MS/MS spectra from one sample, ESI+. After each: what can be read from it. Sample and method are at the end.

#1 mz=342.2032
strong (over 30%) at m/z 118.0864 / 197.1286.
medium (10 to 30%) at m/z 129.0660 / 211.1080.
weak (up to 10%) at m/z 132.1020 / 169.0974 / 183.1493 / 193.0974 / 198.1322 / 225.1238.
Best ion formula, uncertain: C16H28N3O5+. It comes off at 3.4 min.
Peak formulas, by exact mass: 118.0864: C5H12NO2+ | 129.0660: C5H9N2O2+ | 132.1020: C6H14NO2+ | 197.1286: C10H17N2O2+ | 211.1080: C10H15N2O3+ | 225.1238: C11H17N2O3+

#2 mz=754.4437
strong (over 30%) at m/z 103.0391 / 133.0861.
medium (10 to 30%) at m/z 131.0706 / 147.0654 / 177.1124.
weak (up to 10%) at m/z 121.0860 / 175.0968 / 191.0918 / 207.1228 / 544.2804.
Ion C32H68NO18+, likely [M+NH4]+ of C32H64O18; structure open. It comes off at 3.3 min.
Peak formulas, by exact mass: 103.0391: C4H7O3+ | 121.0860: C5H13O3+ | 131.0706: C6H11O3+ | 133.0861: C6H13O3+ | 147.0654: C6H11O4+ | 175.0968: C8H15O4+ | 177.1124: C8H17O4+ | 191.0918: C8H15O5+ | 207.1228: C9H19O5+

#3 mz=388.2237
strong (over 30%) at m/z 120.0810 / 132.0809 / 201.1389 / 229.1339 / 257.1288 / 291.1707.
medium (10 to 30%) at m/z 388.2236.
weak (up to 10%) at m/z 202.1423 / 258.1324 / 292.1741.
Ion C21H30N3O4+, likely [M+H]+ of C21H29N3O4; structure open. It comes off at 3.4 min.
Peak formulas, by exact mass: 120.0810: C8H10N+ | 132.0809: C9H10N+ | 201.1389: C13H17N2+ | 229.1339: C14H17N2O+ | 257.1288: C15H17N2O2+ | 291.1707: C16H23N2O3+ loss of C5H7NO | 388.2236: C21H30N3O4+ (precursor)

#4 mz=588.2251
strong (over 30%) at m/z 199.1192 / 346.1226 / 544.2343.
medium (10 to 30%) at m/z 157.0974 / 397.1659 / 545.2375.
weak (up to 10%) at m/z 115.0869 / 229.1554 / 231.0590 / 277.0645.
Mass differences fit CO2 to 544.2343. Fragments with one fitting formula: 157.0974 C7H13N2O2+, 115.0869 C5H11N2O+. It comes off at 3.4 min.

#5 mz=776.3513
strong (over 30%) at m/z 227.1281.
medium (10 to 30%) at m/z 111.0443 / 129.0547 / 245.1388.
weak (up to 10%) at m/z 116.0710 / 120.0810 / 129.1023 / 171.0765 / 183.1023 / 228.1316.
Fragments with one fitting formula: 129.0547 C6H9O3+, 111.0443 C6H7O2+. It comes off at 3.2 min.

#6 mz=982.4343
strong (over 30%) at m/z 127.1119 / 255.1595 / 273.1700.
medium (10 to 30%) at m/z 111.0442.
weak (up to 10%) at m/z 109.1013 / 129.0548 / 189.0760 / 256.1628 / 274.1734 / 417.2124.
Fragments with one fitting formula: 129.0548 C6H9O3+, 127.1119 C8H15O+, 111.0442 C6H7O2+. It comes off at 3.3 min.

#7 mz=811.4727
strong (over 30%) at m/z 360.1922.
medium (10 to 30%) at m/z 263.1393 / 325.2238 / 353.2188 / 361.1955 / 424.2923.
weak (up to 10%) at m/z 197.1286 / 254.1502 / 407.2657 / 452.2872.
Best ion formula, uncertain: C41H63N8O9+. It comes off at 3.7 min.
Peak formulas, by exact mass: 197.1286: C10H17N2O2+ | 254.1502: C12H20N3O3+ | 263.1393: C14H19N2O3+

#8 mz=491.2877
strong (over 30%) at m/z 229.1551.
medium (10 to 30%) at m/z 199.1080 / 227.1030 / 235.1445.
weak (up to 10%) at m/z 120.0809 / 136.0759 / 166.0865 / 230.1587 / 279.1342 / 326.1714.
Ion C25H39N4O6+, likely [M+H]+ of C25H38N4O6; structure open. It comes off at 3.2 min.
Peak formulas, by exact mass: 120.0809: C8H10N+ | 136.0759: C8H10NO+ | 166.0865: C9H12NO2+ | 199.1080: C9H15N2O3+ | 227.1030: C10H15N2O4+ | 229.1551: C11H21N2O3+ | 235.1445: C13H19N2O2+ | 279.1342: C14H19N2O4+ | 326.1714: C15H24N3O5+

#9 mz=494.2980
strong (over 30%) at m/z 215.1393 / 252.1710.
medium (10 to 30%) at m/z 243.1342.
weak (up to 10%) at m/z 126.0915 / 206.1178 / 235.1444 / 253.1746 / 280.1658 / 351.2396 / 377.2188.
Tentatively syringolin A, CC(C)C1C=CC(=O)NCCC=CC(NC(=O)C(NC(=O)NC(C(=O)O)C(C)C)C(C)C)C(=O)N1 or a related isomer (C24H39N5O6, [M+H]+). It comes off at 3.3 min.
Peak formulas, by exact mass: 126.0915: C7H12NO+ | 215.1393: C10H19N2O3+ | 235.1444: C13H19N2O2+ | 243.1342: C11H19N2O4+ | 252.1710: C13H22N3O2+ | 351.2396: C18H31N4O3+ | 377.2188: C19H29N4O4+
Structure candidates for C24H39N5O6 [M+H]+, most likely first: 0.64 syringolin A, CC(C)C1C=CC(=O)NCCC=CC(NC(=O)C(NC(=O)NC(C(=O)O)C(C)C)C(C)C)C(=O)N1 | 0.36 none of these

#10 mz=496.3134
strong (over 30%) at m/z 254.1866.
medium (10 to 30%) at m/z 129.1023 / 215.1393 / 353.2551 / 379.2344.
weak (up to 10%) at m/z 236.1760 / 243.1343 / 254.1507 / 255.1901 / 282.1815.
Tentatively Syringolin B, CC(C)C1C=CC(=O)NCCCCC(NC(=O)C(NC(=O)NC(C(=O)O)C(C)C)C(C)C)C(=O)N1 or a related isomer (C24H41N5O6, [M+H]+). Class: Carboxylic acids and derivatives. It comes off at 3.3 min.
Peak formulas, by exact mass: 129.1023: C6H13N2O+ | 215.1393: C10H19N2O3+ | 236.1760: C13H22N3O+ | 243.1343: C11H19N2O4+ | 254.1507: C12H20N3O3+ | 254.1866: C13H24N3O2+ | 282.1815: C14H24N3O3+ | 353.2551: C18H33N4O3+ | 379.2344: C19H31N4O4+
Structure candidates for C24H41N5O6 [M+H]+, most likely first: 0.50 Syringolin B, CC(C)C1C=CC(=O)NCCCCC(NC(=O)C(NC(=O)NC(C(=O)O)C(C)C)C(C)C)C(=O)N1 | 0.50 none of these

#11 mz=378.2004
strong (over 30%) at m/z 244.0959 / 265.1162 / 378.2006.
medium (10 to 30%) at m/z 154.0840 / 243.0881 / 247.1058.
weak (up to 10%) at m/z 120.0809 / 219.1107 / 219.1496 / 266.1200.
Ion C17H29N3NaO5+, likely [M+Na]+ of C17H29N3O5; structure open. It comes off at 3.4 min.

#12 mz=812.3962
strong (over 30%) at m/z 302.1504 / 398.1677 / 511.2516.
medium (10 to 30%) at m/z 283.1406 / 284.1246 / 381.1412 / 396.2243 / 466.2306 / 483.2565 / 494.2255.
Ion C38H54N9O11+, likely [M+H]+ of C38H53N9O11; structure open. It comes off at 3.5 min.
Peak formulas, by exact mass: 283.1406: C12H19N4O4+ | 284.1246: C12H18N3O5+ | 302.1504: C16H20N3O3+ | 511.2516: C22H35N6O8+

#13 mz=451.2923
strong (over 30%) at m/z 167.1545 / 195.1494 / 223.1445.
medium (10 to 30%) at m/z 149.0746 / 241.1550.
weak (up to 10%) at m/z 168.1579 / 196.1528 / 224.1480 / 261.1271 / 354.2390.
Best ion formula, uncertain: C23H39N4O5+. It comes off at 3.5 min.
Peak formulas, by exact mass: 167.1545: C10H19N2+ | 195.1494: C11H19N2O+ | 223.1445: C12H19N2O2+ | 241.1550: C12H21N2O3+

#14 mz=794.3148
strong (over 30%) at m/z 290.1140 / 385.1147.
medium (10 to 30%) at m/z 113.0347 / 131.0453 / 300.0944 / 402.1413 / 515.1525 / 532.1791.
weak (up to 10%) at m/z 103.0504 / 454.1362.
Fragments with one fitting formula: 113.0347 C4H5N2O2+, 103.0504 C3H7N2O2+. It comes off at 3.4 min.

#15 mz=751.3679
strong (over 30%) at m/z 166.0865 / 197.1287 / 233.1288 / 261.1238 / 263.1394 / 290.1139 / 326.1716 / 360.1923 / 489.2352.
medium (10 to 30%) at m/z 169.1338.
Likely CC(C)C(NC(=O)C1CCCN1C(=O)C(N)Cc1ccc(O)cc1)C(=O)NC(CCC(=O)O)C(=O)N1CCCC1C(=O)NC(Cc1ccccc1)C(=O)O or a close isomer (C38H50N6O10, [M+H]+). Class: Carboxylic acids and derivatives. It comes off at 3.3 min.
Peak formulas, by exact mass: 166.0865: C9H12NO2+ | 169.1338: C9H17N2O+ | 197.1287: C10H17N2O2+ | 233.1288: C13H17N2O2+ | 261.1238: C14H17N2O3+ | 263.1394: C14H19N2O3+ | 290.1139: C14H16N3O4+ | 326.1716: C15H24N3O5+ | 360.1923: C19H26N3O4+ | 489.2352: C24H33N4O7+
Structure candidates for C38H50N6O10 [M+H]+, most likely first: 0.76 CC(C)C(NC(=O)C1CCCN1C(=O)C(N)Cc1ccc(O)cc1)C(=O)NC(CCC(=O)O)C(=O)N1CCCC1C(=O)NC(Cc1ccccc1)C(=O)O | 0.24 none of these

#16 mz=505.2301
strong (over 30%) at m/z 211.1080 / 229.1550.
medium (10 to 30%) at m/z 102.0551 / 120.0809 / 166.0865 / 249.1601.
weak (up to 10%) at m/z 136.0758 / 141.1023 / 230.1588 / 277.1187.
Best ion formula, uncertain: C24H33N4O8+. It comes off at 3.5 min.
Peak formulas, by exact mass: 102.0551: C4H8NO2+ | 120.0809: C8H10N+ | 136.0758: C8H10NO+ | 166.0865: C9H12NO2+ | 211.1080: C10H15N2O3+ | 229.1550: C11H21N2O3+ | 249.1601: C14H21N2O2+ | 277.1187: C14H17N2O4+

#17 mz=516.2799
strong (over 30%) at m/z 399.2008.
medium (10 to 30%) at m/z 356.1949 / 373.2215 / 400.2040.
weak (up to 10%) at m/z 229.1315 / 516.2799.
Tentatively syringolin A, CC(C)C1C=CC(=O)NCCC=CC(NC(=O)C(NC(=O)NC(C(=O)O)C(C)C)C(C)C)C(=O)N1 or a related isomer (C24H39N5O6, [M+Na]+). It comes off at 3.3 min.
Peak formulas, by exact mass: 229.1315: C12H18N2NaO+ | 356.1949: C18H27N3NaO3+ | 373.2215: C18H30N4NaO3+ | 399.2008: C19H28N4NaO4+ | 516.2799: C24H39N5NaO6+ (precursor)
Structure candidates for C24H39N5O6 [M+Na]+, most likely first: 0.50 syringolin A, CC(C)C1C=CC(=O)NCCC=CC(NC(=O)C(NC(=O)NC(C(=O)O)C(C)C)C(C)C)C(=O)N1 | 0.50 none of these

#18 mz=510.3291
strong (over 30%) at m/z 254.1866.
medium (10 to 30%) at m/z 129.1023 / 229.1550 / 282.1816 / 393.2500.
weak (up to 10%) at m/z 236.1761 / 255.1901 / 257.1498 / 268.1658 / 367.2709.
Tentatively Syringolin H, CCC(C)C(NC(=O)NC(C(=O)O)C(C)C)C(=O)NC1CCCCNC(=O)C=CC(C(C)C)NC1=O or a related isomer (C25H43N5O6, [M+H]+). Class: Carboxylic acids and derivatives. It comes off at 3.6 min.
Peak formulas, by exact mass: 129.1023: C6H13N2O+ | 229.1550: C11H21N2O3+ | 236.1761: C13H22N3O+ | 254.1866: C13H24N3O2+ | 257.1498: C12H21N2O4+ | 268.1658: C13H22N3O3+ | 282.1816: C14H24N3O3+ | 367.2709: C19H35N4O3+ | 393.2500: C20H33N4O4+
Structure candidates for C25H43N5O6 [M+H]+, most likely first: 0.30 Syringolin H, CCC(C)C(NC(=O)NC(C(=O)O)C(C)C)C(=O)NC1CCCCNC(=O)C=CC(C(C)C)NC1=O | 0.70 none of these

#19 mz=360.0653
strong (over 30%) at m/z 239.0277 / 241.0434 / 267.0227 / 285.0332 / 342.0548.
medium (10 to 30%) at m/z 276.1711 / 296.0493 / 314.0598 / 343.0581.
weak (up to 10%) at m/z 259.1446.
[M+H]+ of C16H13N3O5S, probably Indolokine A8, O=C(O)CNC(=O)C1=NC(C(=O)O)=C(c2c[nH]c3ccccc23)SC1. It comes off at 3.6 min.
Peak formulas, by exact mass: 239.0277: C13H7N2OS+ | 241.0434: C13H9N2OS+ | 285.0332: C14H9N2O3S+ loss of C2H5NO2 | 296.0493: C15H10N3O2S+ loss of CH2O2 + H2O | 314.0598: C15H12N3O3S+ loss of CH2O2 | 342.0548: C16H12N3O4S+ loss of H2O
Structure candidates for C16H13N3O5S [M+H]+, most likely first: 0.74 Indolokine A8, O=C(O)CNC(=O)C1=NC(C(=O)O)=C(c2c[nH]c3ccccc23)SC1 | 0.26 none of these

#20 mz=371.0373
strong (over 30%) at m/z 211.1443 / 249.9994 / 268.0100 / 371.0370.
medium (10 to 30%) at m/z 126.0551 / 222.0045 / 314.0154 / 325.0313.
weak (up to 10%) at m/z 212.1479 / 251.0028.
Best ion formula, uncertain: C14H15N2O6S2+. It comes off at 3.5 min.
Peak formulas, by exact mass: 126.0551: C6H8NO2+ | 249.9994: C11H8NO2S2+ | 268.0100: C11H10NO3S2+ | 314.0154: C12H12NO5S2+ loss of C2H3NO | 325.0313: C13H13N2O4S2+ loss of CH2O2 | 371.0370: C14H15N2O6S2+ (precursor)

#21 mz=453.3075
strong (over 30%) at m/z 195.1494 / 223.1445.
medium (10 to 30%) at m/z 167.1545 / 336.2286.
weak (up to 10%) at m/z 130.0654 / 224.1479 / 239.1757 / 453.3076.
Ion C23H41N4O5+, likely [M+H]+ of C23H40N4O5; structure open. It comes off at 3.3 min.
Peak formulas, by exact mass: 167.1545: C10H19N2+ | 195.1494: C11H19N2O+ | 223.1445: C12H19N2O2+ | 336.2286: C18H30N3O3+ | 453.3076: C23H41N4O5+ (precursor)

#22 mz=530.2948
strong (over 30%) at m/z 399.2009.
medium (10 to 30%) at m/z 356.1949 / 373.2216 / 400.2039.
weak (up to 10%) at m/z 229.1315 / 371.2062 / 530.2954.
Best ion formula, uncertain: C25H41N5NaO6+. It comes off at 3.7 min.
Peak formulas, by exact mass: 356.1949: C18H27N3NaO3+ | 373.2216: C18H30N4NaO3+ | 399.2009: C19H28N4NaO4+ | 530.2954: C25H41N5NaO6+ (precursor)
Structure candidates for C25H41N5O6 [M+Na]+, most likely first: 0.14 COC(=O)C(NC(=O)NC(C(=O)NC1C=CCCNC(=O)C=CC(C(C)C)NC1=O)C(C)C)C(C)C (in silico) | 0.08 Syringolin D, CCC(C)C(NC(=O)NC(C(=O)NC1C=CCCNC(=O)C=CC(C(C)C)NC1=O)C(C)C)C(=O)O | 0.78 none of these

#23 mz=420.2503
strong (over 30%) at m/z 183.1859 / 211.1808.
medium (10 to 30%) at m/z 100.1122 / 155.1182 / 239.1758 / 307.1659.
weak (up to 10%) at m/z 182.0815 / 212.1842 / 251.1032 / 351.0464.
Best ion formula, uncertain: C22H34N3O5+. It comes off at 3.3 min.
Peak formulas, by exact mass: 100.1122: C6H14N+ | 155.1182: C8H15N2O+ | 182.0815: C9H12NO3+ | 183.1859: C11H23N2+ | 211.1808: C12H23N2O+ | 239.1758: C13H23N2O2+ | 251.1032: C12H15N2O4+ | 307.1659: C16H23N2O4+

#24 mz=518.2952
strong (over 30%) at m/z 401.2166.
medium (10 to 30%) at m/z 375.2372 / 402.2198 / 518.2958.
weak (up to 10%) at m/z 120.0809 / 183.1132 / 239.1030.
Tentatively Syringolin B, CC(C)C1C=CC(=O)NCCCCC(NC(=O)C(NC(=O)NC(C(=O)O)C(C)C)C(C)C)C(=O)N1 or a related isomer (C24H41N5O6, [M+Na]+). Class: Carboxylic acids and derivatives. It comes off at 3.3 min.
Peak formulas, by exact mass: 239.1030: C11H15N2O4+ | 375.2372: C18H32N4NaO3+ | 401.2166: C19H30N4NaO4+ | 518.2958: C24H41N5NaO6+ (precursor)
Structure candidates for C24H41N5O6 [M+Na]+, most likely first: 0.51 Syringolin B, CC(C)C1C=CC(=O)NCCCCC(NC(=O)C(NC(=O)NC(C(=O)O)C(C)C)C(C)C)C(=O)N1 | 0.49 none of these

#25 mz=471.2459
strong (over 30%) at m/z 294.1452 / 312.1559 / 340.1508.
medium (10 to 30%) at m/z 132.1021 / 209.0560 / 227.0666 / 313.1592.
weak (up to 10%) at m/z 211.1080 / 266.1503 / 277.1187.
Best ion formula, uncertain: C21H35N4O8+. It comes off at 3.3 min.
Peak formulas, by exact mass: 132.1021: C6H14NO2+ | 209.0560: C9H9N2O4+ | 211.1080: C10H15N2O3+ | 227.0666: C9H11N2O5+ | 266.1503: C13H20N3O3+ | 277.1187: C14H17N2O4+ | 294.1452: C14H20N3O4+ | 312.1559: C14H22N3O5+ | 340.1508: C15H22N3O6+

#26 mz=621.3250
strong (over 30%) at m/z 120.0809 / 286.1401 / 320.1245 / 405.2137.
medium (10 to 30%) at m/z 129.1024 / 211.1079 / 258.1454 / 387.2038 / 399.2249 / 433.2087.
Ion C29H45N6O9+, likely [M+H]+ of C29H44N6O9; structure open. It comes off at 3.3 min.
Peak formulas, by exact mass: 120.0809: C8H10N+ | 129.1024: C6H13N2O+ | 211.1079: C10H15N2O3+ | 258.1454: C11H20N3O4+ | 286.1401: C12H20N3O5+ | 320.1245: C15H18N3O5+ | 387.2038: C20H27N4O4+ | 399.2249: C18H31N4O6+ | 433.2087: C21H29N4O6+

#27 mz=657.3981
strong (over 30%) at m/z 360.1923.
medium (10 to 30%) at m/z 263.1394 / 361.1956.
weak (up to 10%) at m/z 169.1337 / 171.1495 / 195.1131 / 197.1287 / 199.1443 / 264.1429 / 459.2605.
Likely CC(C)C(N)C(=O)NC(C(=O)NC(C(=O)N1CCCC1C(=O)N1CCCC1C(=O)NC(Cc1ccccc1)C(=O)O)C(C)C)C(C)C or a close isomer (C34H52N6O7, [M+H]+). Class: Polypeptides. It comes off at 3.5 min.
Peak formulas, by exact mass: 197.1287: C10H17N2O2+ | 199.1443: C10H19N2O2+ | 263.1394: C14H19N2O3+ | 360.1923: C19H26N3O4+
Structure candidates for C34H52N6O7 [M+H]+, most likely first: 0.72 CC(C)C(N)C(=O)NC(C(=O)NC(C(=O)N1CCCC1C(=O)N1CCCC1C(=O)NC(Cc1ccccc1)C(=O)O)C(C)C)C(C)C | 0.28 none of these

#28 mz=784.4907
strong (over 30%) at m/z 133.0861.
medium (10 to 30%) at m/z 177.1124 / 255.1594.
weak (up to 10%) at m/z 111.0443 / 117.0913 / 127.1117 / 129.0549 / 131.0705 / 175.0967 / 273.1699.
Tentatively HO-PEG17-OH, OCCOCCOCCOCCOCCOCCOCCOCCOCCOCCOCCOCCOCCOCCOCCOCCOCCO (C34H70O18, [M+NH4]+). It comes off at 3.4 min.
Peak formulas, by exact mass: 111.0443: C6H7O2+ | 117.0913: C6H13O2+ | 127.1117: C8H15O+ | 129.0549: C6H9O3+ | 131.0705: C6H11O3+ | 133.0861: C6H13O3+ | 175.0967: C8H15O4+ | 177.1124: C8H17O4+ | 255.1594: C14H23O4+ | 273.1699: C14H25O5+
Structure candidates for C34H70O18 [M+NH4]+, most likely first: 0.55 HO-PEG17-OH, OCCOCCOCCOCCOCCOCCOCCOCCOCCOCCOCCOCCOCCOCCOCCOCCOCCO | 0.45 none of these

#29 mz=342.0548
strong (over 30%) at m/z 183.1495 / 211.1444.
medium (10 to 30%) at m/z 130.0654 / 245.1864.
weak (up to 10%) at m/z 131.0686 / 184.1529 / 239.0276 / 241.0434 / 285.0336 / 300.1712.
Best ion formula, uncertain: C16H12N3O4S+. Some main peaks are unassigned, so the spectrum may be mixed. It comes off at 3.6 min.

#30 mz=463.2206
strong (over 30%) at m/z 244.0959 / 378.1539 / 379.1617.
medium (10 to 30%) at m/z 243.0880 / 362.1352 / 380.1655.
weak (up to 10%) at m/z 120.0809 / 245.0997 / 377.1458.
No annotation. It comes off at 3.4 min.

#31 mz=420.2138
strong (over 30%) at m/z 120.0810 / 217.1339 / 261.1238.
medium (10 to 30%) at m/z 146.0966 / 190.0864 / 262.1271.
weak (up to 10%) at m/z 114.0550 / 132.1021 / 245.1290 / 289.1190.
Ion C21H30N3O6+, likely [M+H]+ of C21H29N3O6; structure open. It comes off at 3.4 min.
Peak formulas, by exact mass: 114.0550: C5H8NO2+ | 120.0810: C8H10N+ | 132.1021: C6H14NO2+ | 146.0966: C10H12N+ | 190.0864: C11H12NO2+ | 217.1339: C13H17N2O+ | 245.1290: C14H17N2O2+ | 261.1238: C14H17N2O3+

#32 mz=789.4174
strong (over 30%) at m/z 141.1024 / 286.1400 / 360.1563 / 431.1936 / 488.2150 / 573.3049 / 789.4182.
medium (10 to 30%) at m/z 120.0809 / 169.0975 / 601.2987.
Best ion formula, uncertain: C37H57N8O11+. It comes off at 3.6 min.
Peak formulas, by exact mass: 120.0809: C8H10N+ | 141.1024: C7H13N2O+ | 169.0975: C8H13N2O2+ | 286.1400: C12H20N3O5+ | 601.2987: C29H41N6O8+ | 789.4182: C37H57N8O11+ (precursor)

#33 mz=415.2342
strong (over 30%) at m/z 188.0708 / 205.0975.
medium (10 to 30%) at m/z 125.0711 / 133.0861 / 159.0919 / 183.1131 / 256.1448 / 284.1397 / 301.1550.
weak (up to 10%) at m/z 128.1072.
Tentatively CCC(C)C(N)C(=O)N1CCCC1C(=O)NC(Cc1c[nH]c2ccccc12)C(=O)O or a related isomer (C22H30N4O4, [M+H]+). A better scan would help confirm this. It comes off at 3.3 min.
Peak formulas, by exact mass: 125.0711: C6H9N2O+ | 128.1072: C7H14NO+ | 159.0919: C10H11N2+ | 183.1131: C9H15N2O2+ | 188.0708: C11H10NO2+ | 205.0975: C11H13N2O2+ | 256.1448: C15H18N3O+ | 284.1397: C16H18N3O2+ | 301.1550: C17H21N2O3+
Structure candidates for C22H30N4O4 [M+H]+, most likely first: 0.09 CC(C)CC(N)C(=O)N1CCCC1C(=O)NC(Cc1c[nH]c2ccccc12)C(=O)O | 0.05 CCC(C)C(N)C(=O)N1CCCC1C(=O)NC(Cc1c[nH]c2ccccc12)C(=O)O | 0.86 none of these

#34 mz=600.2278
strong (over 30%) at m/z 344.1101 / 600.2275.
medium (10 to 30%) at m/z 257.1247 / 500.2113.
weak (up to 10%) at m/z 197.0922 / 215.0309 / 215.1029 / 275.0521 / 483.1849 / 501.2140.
Unassigned. It comes off at 3.2 min.

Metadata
Species: Pseudomonas sp. NP10-3
MS platform: Q Exactive
Preparation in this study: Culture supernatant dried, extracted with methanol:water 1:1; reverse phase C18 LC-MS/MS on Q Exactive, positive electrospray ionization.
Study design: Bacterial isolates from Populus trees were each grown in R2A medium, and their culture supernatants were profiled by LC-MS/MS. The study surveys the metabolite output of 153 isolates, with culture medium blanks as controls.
Run details: extract: methanol-water (1:1); medium: R2A; strain: Pseudomonas sp. NP10-3; material: culture supernatant; method: C18 reverse phase, positive mode, Q Exactive
Title: Populus trees 153 microbial isolates
